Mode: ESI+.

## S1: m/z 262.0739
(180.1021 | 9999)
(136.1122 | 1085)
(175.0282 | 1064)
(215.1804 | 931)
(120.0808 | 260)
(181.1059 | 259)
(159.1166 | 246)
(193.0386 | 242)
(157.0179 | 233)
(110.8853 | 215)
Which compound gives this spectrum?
Small ions: 136.1122 C9H14N+. Formula candidates: C10H16NO5S+, score 0.31. tR 195 s.

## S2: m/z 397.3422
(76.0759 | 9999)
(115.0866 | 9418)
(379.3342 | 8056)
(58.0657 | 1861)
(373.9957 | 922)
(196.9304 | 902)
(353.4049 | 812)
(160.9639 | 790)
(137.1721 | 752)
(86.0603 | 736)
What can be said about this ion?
Ion C23H45N2O3+, likely [M+H]+ of C23H44N2O3; structure open. Class: Carboxylic acids and derivatives. tR 430 s.
Peak formulas, by exact mass: m/z 58.0657 C3H8N+; m/z 76.0759 C3H10NO+; m/z 86.0603 C4H8NO+; m/z 115.0866 C5H11N2O+

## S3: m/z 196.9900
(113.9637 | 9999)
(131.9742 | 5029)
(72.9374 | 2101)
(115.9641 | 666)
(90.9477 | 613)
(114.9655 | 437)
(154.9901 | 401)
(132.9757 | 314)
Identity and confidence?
Reads as inorganic or metal-containing ion. tR 722 s.

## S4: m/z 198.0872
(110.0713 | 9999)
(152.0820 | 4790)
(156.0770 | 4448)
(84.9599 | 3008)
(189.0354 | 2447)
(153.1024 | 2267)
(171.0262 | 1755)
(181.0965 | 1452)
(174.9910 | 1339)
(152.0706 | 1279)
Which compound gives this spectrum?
[M+H]+ of C8H11N3O3; best candidate, uncertain: N-Acetylhistidine, CC(=O)NC(Cc1cnc[nH]1)C(=O)O. Class: Carboxylic acids and derivatives. tR 19 s.
Peak formulas, by exact mass: m/z 110.0713 C5H8N3+; m/z 152.0820 C7H10N3O+; m/z 156.0770 C6H10N3O2+
Candidates for C8H11N3O3 [M+H]+, with the chance of each: N-Acetylhistidine, CC(=O)NC(Cc1cnc[nH]1)C(=O)O, p=0.53; something else, p=0.47

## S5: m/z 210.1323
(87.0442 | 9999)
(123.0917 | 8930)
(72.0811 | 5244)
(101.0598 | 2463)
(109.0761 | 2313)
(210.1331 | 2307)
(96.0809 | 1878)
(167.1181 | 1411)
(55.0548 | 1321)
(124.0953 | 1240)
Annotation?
Small ions: 96.0809 C6H10N+, 72.0811 C4H10N+, 55.0548 C4H7+. tR 26 s.

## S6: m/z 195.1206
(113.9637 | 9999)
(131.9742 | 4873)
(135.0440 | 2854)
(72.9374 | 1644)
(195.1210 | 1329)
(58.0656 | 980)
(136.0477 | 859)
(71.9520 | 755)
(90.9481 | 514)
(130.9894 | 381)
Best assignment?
Ion formula probably C11H16NO2+. What was isolated is the M+1 isotope of that ion. tR 131 s.

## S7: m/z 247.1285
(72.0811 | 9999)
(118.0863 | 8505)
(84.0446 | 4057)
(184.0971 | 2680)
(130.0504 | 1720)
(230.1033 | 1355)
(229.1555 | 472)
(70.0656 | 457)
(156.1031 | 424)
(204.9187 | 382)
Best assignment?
[M+H]+ of C10H18N2O5, probably gamma-glutamylvaline, CC(C)C(NC(=O)CCC(N)C(=O)O)C(=O)O. Class: Carboxylic acids and derivatives. tR 27 s.
Peak formulas, by exact mass: m/z 70.0656 C4H8N+; m/z 72.0811 C4H10N+ valine immonium; m/z 84.0446 C4H6NO+; m/z 118.0863 C5H12NO2+; m/z 130.0504 C5H8NO3+; m/z 184.0971 C9H14NO3+; m/z 230.1033 C10H16NO5+
Candidates for C10H18N2O5 [M+H]+, with the chance of each: gamma-glutamylvaline, CC(C)C(NC(=O)CCC(N)C(=O)O)C(=O)O, p=0.70; 2-amino-5-[[(1S)-1-carboxybutyl]amino]-5-oxopentanoic acid, CCCC(NC(=O)CCC(N)C(=O)O)C(=O)O, p=0.04; something else, p=0.26

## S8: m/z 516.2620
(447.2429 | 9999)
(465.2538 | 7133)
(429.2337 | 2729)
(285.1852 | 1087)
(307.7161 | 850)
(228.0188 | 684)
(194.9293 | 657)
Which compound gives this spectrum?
Formula candidates: C25H44NO6P2+, score 0.19. tR 325 s.

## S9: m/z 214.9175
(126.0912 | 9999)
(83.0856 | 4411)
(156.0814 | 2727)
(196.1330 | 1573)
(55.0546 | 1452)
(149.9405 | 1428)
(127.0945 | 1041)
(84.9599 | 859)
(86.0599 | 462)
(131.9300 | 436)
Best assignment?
Reads as inorganic or metal-containing ion. A better scan would help confirm this. tR 165 s.

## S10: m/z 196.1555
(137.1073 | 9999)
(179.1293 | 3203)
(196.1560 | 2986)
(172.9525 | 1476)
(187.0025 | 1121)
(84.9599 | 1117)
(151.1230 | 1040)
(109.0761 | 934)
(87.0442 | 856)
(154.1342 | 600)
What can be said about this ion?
Ion C9H18N5+, likely [M+H]+ of C9H17N5; structure open. tR 19 s.
Peak formulas, by exact mass: m/z 109.0761 C6H9N2+; m/z 137.1073 C8H13N2+; m/z 154.1342 C8H16N3+; m/z 179.1293 C9H15N4+; m/z 196.1560 C9H18N5+ (precursor)

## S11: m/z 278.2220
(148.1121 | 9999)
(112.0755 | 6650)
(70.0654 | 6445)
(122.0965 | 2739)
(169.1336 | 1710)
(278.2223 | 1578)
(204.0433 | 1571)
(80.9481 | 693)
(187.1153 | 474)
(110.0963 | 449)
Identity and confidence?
Formula candidates: C16H28N3O+, score 0.75. The first would be C16H27N3O as [M+H]+. If C16H28N3O+: fragments: 169.1336 C9H17N2O+, 148.1121 C10H14N+, 122.0965 C8H12N+, 112.0755 C6H10NO+, 110.0963 C7H12N+, 70.0654 C4H8N+. tR 157 s.

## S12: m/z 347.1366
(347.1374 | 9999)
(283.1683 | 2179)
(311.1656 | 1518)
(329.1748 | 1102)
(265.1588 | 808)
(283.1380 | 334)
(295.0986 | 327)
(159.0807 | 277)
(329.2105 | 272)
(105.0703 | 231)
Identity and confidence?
Ion formula probably C19H20N2NaO3+. Another ion of the same compound would help confirm this. tR 205 s.

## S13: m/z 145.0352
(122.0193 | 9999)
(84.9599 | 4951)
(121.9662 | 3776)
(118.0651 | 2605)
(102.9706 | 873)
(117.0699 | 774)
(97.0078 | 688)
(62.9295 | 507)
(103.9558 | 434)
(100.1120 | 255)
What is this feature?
No confident match or formula. tR 181 s.

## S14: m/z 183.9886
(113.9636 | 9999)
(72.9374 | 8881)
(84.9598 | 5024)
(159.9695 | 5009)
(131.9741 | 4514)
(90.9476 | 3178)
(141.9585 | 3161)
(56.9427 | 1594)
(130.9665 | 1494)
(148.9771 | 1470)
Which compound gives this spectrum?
Reads as inorganic or metal-containing ion. tR 81 s.

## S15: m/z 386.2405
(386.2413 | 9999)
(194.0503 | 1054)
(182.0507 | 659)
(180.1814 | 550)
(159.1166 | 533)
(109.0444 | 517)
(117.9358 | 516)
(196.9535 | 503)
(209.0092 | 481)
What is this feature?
Composition C20H33N3NaO3+; not identified further. Another ion of the same compound would help confirm this. tR 182 s.

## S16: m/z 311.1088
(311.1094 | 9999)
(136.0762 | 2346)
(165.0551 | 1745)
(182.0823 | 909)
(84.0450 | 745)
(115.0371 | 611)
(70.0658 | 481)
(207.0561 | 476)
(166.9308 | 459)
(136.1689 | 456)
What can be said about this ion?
Small ions: 84.0450 C4H6NO+, 70.0658 C4H8N+. Often a marker: 84.0450 (glutamate or glutamine fragment), 70.0658 (proline immonium); isomers are possible. tR 30 s.

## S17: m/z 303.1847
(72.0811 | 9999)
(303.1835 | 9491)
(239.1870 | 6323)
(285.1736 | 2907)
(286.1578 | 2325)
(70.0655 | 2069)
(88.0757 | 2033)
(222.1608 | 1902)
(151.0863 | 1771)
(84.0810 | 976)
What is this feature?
Ion formula probably C13H27N4O2S+. Another ion of the same compound would help confirm this. tR 18 s.
Peak formulas, by exact mass: m/z 70.0655 C4H8N+; m/z 72.0811 C4H10N+; m/z 84.0810 C5H10N+; m/z 88.0757 C4H10NO+; m/z 151.0863 C8H11N2O+; m/z 222.1608 C12H20N3O+; m/z 239.1870 C12H23N4O+; m/z 285.1736 C13H25N4OS+; m/z 286.1578 C13H24N3O2S+; m/z 303.1835 C13H27N4O2S+ (precursor)

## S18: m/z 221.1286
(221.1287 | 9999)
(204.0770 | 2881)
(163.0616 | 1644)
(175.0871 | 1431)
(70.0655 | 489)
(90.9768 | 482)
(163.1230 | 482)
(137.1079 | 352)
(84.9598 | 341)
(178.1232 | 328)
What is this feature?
Ion formula probably C12H17N2O2+. A better scan would help confirm this. tR 30 s.

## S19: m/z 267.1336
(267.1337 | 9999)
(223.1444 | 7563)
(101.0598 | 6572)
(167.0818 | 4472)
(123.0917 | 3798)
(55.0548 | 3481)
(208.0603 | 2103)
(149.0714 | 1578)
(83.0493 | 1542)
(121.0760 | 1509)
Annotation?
Ion formula probably C13H19N2O4+. Another ion of the same compound would help confirm this. tR 25 s.
Peak formulas, by exact mass: m/z 55.0548 C4H7+; m/z 83.0493 C5H7O+; m/z 101.0598 C5H9O2+; m/z 121.0760 C7H9N2+; m/z 123.0917 C7H11N2+; m/z 149.0714 C8H9N2O+; m/z 167.0818 C8H11N2O2+; m/z 208.0603 C10H10NO4+; m/z 223.1444 C12H19N2O2+; m/z 267.1337 C13H19N2O4+ (precursor)

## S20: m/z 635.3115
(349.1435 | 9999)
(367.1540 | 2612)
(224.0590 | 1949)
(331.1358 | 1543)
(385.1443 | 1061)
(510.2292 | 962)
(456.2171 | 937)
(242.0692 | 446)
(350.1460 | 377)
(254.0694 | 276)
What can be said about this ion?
Formula candidates: C39H43N2O6+, score 0.22. tR 311 s.

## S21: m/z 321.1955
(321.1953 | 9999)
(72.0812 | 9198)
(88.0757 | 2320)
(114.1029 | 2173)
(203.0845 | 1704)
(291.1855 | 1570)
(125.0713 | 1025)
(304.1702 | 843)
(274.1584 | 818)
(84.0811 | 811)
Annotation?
Ion formula probably C13H29N4O3S+. tR 18 s.
Peak formulas, by exact mass: m/z 72.0812 C4H10N+; m/z 84.0811 C5H10N+; m/z 88.0757 C4H10NO+; m/z 114.1029 C5H12N3+; m/z 125.0713 C6H9N2O+; m/z 203.0845 C8H15N2O2S+; m/z 274.1584 C12H24N3O2S+; m/z 291.1855 C12H27N4O2S+; m/z 304.1702 C13H26N3O3S+; m/z 321.1953 C13H29N4O3S+ (precursor)

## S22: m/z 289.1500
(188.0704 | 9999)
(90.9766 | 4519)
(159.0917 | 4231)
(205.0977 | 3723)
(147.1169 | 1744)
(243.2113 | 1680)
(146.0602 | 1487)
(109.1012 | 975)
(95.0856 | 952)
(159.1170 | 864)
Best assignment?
Small ions: 159.0917 C10H11N2+. Often a marker: 159.0917 (tryptophan immonium); isomers are possible. tR 243 s.

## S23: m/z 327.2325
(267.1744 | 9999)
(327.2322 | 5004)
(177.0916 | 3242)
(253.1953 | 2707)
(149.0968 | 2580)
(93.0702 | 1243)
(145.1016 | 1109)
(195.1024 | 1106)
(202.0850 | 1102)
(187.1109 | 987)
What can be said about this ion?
Ion formula probably C22H31O2+. tR 230 s.
Peak formulas, by exact mass: m/z 93.0702 C7H9+; m/z 145.1016 C11H13+; m/z 149.0968 C10H13O+; m/z 177.0916 C11H13O2+; m/z 187.1109 C13H15O+; m/z 253.1953 C19H25+; m/z 267.1744 C19H23O+; m/z 327.2322 C22H31O2+ (precursor)

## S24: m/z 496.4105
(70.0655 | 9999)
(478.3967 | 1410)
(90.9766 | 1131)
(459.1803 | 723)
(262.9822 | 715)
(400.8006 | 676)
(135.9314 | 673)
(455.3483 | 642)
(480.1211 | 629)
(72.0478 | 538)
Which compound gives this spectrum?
Small ions: 70.0655 C4H8N+. Often a marker: 70.0655 (proline immonium); isomers are possible. Formula candidates: C28H54N3O4+, score 0.42. tR 450 s.

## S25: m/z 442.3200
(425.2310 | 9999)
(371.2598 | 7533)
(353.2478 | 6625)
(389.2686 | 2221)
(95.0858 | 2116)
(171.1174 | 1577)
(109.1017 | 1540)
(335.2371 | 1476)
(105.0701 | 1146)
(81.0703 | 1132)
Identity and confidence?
Small ions: 171.1174 C13H15+, 109.1017 C8H13+, 105.0701 C8H9+, 95.0858 C7H11+, 81.0703 C6H9+. tR 236 s.

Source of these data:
Organism or sample type: Rattus norvegicus
Mass spectrometer: Q Exactive
Study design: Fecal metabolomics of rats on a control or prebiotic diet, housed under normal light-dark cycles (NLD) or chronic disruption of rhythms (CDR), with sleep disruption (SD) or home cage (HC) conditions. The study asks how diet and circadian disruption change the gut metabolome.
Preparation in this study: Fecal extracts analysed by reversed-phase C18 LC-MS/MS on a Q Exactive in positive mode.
Sample metadata: treatment: control diet; material: feces; setting: normal light-dark cycle
Title: ONR Primary - Rat - fecal
Repository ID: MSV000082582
